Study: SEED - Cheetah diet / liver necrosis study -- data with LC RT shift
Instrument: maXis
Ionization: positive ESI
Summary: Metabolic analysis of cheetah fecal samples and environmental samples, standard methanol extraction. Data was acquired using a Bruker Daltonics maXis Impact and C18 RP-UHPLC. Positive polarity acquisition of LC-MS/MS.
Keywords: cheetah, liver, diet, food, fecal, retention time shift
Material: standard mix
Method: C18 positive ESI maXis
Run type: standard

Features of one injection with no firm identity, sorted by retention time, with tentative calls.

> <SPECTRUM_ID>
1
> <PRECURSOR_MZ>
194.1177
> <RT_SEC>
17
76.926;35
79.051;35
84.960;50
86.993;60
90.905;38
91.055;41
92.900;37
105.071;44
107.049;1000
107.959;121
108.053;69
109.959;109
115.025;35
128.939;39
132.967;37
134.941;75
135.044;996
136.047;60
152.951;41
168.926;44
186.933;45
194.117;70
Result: The ion is C11H16NO2+. This scan alone may not settle the call. Confidence 0.97.
Annotated peaks: m/z 194.117 precursor; m/z 135.044 C8H7O2+ (loss of C3H9N); m/z 107.049 C7H7O+ (loss of C4H9NO); m/z 105.071 C8H9+ (loss of C3H7NO2); m/z 91.055 C7H7+

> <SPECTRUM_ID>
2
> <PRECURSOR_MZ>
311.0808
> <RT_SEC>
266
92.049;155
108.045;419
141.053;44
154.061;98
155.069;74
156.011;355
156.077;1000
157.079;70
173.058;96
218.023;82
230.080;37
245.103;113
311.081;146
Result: Likely Sulfadimethoxine, COc1cc(NS(=O)(=O)c2ccc(N)cc2)nc(OC)n1 (C12H14N4O4S, [M+H]+). Class: Benzene and substituted derivatives. Confidence 0.79.
Annotated peaks: m/z 311.081 precursor; m/z 245.103 C12H13N4O2+ (loss of H2O2S); m/z 218.023 C6H8N3O4S+ (piece *S(=O)(=O)Nc1cc(OC)nc(OC)n1); m/z 156.077 C6H10N3O2+ (piece *Nc1cc(OC)nc(OC)n1); m/z 156.011 C6H6NO2S+ (piece *S(=O)(=O)c1ccc(N)cc1); m/z 154.061 C6H8N3O2+ (piece *Nc1cc(OC)nc(OC)n1); m/z 108.045 C6H6NO+; m/z 92.049 C6H6N+ (piece *c1ccc(N)cc1)
Ranked candidates for C12H14N4O4S [M+H]+: Sulfadimethoxine, COc1cc(NS(=O)(=O)c2ccc(N)cc2)nc(OC)n1 0.79; sulphamoprine, COc1cc(OC)nc(NS(=O)(=O)c2ccc(N)cc2)n1 0.09; Sulfadoxine, COc1ncnc(NS(=O)(=O)c2ccc(N)cc2)c1OC 0.05; other 0.07

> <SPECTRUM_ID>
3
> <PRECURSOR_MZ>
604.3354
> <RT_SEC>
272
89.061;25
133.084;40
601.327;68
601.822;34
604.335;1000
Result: Ion formula probably C27H50N5O8S+. This scan alone may not settle the call.

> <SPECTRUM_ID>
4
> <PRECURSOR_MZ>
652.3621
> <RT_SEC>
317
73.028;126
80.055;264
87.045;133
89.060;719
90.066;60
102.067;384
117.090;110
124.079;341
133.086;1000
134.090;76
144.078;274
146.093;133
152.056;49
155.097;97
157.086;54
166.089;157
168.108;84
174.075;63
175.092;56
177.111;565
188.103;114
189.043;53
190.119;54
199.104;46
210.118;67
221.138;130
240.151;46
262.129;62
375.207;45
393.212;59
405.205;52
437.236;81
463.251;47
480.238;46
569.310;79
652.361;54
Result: Fragments with one fitting formula: 133.086 C6H13O3+, 89.060 C4H9O2+, 73.028 C3H5O2+. Often a marker: 133.086 (polyethylene glycol unit), 89.060 (polyethylene glycol unit); isomers are possible.

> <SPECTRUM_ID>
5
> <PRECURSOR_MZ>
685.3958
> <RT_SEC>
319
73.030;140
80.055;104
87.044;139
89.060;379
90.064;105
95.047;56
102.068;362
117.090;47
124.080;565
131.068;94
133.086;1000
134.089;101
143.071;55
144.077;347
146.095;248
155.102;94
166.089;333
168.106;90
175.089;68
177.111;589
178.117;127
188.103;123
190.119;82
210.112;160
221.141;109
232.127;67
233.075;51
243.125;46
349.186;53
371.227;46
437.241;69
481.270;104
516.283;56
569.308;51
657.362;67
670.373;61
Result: Fragments with one fitting formula: 144.077 C5H10N3O2+, 133.086 C6H13O3+, 89.060 C4H9O2+, 87.044 C4H7O2+. Often a marker: 133.086 (polyethylene glycol unit), 89.060 (polyethylene glycol unit); isomers are possible.

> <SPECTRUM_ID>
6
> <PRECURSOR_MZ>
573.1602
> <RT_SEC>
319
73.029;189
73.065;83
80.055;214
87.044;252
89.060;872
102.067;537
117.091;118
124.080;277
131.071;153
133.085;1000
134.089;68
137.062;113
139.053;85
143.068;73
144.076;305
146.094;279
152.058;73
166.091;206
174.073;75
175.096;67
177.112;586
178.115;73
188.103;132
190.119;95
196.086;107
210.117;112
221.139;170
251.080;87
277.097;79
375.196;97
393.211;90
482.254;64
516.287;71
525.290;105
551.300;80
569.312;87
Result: Fragments with one fitting formula: 131.071 C6H11O3+, 89.060 C4H9O2+, 87.044 C4H7O2+. Often a marker: 89.060 (polyethylene glycol unit); isomers are possible.

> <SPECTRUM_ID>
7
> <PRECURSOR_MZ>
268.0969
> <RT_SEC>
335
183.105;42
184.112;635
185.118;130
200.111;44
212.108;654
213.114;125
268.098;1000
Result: The ion is C16H14NO3+. This scan alone may not settle the call.

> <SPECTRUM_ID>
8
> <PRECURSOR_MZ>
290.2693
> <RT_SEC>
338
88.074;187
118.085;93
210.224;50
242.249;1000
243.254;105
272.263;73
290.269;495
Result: Ion formula probably C16H36NO3+.
